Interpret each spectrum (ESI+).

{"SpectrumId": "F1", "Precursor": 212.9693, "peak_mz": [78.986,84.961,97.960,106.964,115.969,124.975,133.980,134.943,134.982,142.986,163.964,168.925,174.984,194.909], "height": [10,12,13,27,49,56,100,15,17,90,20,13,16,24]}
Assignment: Likely inorganic or metal-containing ion. Retention 81 s.

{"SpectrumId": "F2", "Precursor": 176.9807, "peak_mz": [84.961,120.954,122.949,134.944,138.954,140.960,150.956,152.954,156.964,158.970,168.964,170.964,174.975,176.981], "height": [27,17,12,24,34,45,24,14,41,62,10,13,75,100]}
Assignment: Likely inorganic or metal-containing ion. Retention 82 s.

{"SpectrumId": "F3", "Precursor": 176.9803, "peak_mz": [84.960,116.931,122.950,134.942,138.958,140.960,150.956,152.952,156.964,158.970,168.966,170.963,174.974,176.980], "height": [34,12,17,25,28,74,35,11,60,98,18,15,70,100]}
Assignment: Likely inorganic or metal-containing ion. Retention 82 s.

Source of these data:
Mass spectrometer: maXis
Run type: blank
Method: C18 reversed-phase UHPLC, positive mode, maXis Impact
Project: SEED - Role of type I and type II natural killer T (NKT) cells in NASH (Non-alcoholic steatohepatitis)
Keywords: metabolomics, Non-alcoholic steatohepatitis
